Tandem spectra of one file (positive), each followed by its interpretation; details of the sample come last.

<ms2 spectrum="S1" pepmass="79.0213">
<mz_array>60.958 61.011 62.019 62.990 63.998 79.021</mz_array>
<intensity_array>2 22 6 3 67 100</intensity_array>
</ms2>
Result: Best structure, with high confidence: Dimethyl sulfoxide, C[S+](C)[O-] (C2H6OS, [M+H]+). (p = 0.90). Retention time: 101 s.
Chance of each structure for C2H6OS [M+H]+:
  Dimethyl sulfoxide, C[S+](C)[O-] (0.90)
  other (0.10)
Annotated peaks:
  79.021 C2H7OS+ precursor
  61.011 C2H5S+ (H2O lost)

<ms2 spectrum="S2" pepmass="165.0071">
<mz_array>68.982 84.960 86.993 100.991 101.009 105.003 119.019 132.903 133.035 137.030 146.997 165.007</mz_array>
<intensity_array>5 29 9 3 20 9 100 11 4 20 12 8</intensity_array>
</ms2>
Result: Reads as magnesium adduct ion (MgC3H9O4S+). (p = 0.66). Retention time: 98 s.

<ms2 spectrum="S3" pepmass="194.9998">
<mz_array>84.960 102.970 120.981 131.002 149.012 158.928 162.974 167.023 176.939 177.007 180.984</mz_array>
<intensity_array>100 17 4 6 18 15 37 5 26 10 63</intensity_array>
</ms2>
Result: Reads as inorganic or metal-containing ion. (p = 0.80). Retention time: 101 s.

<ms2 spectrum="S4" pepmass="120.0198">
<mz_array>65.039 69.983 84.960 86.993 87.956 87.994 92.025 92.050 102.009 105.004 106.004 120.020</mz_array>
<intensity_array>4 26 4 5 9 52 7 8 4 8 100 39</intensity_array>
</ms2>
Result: Ion formula probably C5H2N3O+. May be an in-source fragment. (p = 0.89). Retention time: 99 s.
Annotated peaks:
  120.020 C5H2N3O+ precursor
  106.004 C4N3O+ (CH2 lost)
  92.025 C4H2N3+ (CO lost)

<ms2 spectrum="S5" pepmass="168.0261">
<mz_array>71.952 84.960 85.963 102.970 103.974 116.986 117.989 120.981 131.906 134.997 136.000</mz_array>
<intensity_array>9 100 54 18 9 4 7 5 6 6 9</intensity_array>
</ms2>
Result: Reads as inorganic or metal-containing ion. (p = 0.80). Retention time: 101 s.

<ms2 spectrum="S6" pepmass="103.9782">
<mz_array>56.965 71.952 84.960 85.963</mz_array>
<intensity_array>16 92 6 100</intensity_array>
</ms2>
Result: Reads as inorganic or metal-containing ion. (p = 0.80). Retention time: 100 s.

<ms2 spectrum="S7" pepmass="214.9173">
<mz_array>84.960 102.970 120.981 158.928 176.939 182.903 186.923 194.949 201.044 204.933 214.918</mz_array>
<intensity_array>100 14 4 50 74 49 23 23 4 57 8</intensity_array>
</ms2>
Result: Reads as inorganic or metal-containing ion. (p = 0.80). Retention time: 100 s.

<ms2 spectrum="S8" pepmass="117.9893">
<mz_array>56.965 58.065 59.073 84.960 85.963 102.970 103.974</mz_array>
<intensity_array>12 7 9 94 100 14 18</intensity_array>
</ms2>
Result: Reads as inorganic or metal-containing ion. (p = 0.80). Retention time: 99 s.

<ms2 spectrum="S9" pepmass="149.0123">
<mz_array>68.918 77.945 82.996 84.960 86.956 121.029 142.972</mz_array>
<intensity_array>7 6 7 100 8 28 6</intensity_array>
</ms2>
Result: Reads as inorganic or metal-containing ion. (p = 0.65). Retention time: 100 s.

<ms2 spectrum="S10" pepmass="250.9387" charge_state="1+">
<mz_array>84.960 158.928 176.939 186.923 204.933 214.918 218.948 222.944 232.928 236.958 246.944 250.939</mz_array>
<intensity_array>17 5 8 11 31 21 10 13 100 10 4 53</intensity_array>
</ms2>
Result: Reads as inorganic or metal-containing ion. (p = 0.80). Retention time: 99 s.

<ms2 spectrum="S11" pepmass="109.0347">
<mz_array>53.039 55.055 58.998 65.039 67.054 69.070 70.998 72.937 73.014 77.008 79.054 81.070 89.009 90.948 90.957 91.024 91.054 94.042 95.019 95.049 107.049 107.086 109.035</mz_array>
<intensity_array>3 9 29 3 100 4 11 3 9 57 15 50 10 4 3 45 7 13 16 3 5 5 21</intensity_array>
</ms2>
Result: Reads as magnesium adduct ion (MgCH9O4+). (p = 0.77). Retention time: 100 s.

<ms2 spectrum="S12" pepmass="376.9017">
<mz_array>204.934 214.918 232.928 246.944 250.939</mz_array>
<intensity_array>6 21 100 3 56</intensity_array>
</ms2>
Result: Reads as inorganic or metal-containing ion. (p = 0.80). Retention time: 101 s.

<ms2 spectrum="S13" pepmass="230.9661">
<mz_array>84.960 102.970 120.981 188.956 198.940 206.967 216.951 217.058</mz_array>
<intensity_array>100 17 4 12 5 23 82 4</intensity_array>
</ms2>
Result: Reads as inorganic or metal-containing ion. (p = 0.80). Retention time: 99 s.

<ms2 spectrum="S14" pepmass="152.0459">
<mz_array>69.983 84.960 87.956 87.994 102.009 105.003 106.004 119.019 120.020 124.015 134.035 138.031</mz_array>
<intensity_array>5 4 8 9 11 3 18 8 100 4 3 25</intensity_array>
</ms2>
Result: C6H6N3O2+; most likely C6H5N3O2 as [M+H]+. No structure assigned. (p = 0.90). Retention time: 101 s.
Annotated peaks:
  138.031 C5H4N3O2+ (CH2 lost)
  106.004 C4N3O+ (C2H6O lost)

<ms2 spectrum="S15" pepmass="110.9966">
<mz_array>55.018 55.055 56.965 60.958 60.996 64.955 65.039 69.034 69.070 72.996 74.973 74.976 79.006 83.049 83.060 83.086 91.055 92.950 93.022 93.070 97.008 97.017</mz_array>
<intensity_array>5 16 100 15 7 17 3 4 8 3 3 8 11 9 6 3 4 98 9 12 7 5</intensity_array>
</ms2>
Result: Reads as calcium adduct ion (CaCH6NONa+). (p = 0.78). Retention time: 100 s.

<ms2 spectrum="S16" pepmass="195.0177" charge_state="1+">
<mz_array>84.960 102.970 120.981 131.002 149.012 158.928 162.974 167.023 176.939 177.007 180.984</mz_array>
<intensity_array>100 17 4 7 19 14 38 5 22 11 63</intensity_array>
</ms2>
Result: Reads as inorganic or metal-containing ion. (p = 0.80). Retention time: 99 s.

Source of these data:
Mass spectrometer: Q Exactive HF
Method: LC-HRMS Q Exactive HF, positive mode
Material: river surface water
Extract: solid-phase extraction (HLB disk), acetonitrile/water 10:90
Setting: river, Luxembourg monitoring
Data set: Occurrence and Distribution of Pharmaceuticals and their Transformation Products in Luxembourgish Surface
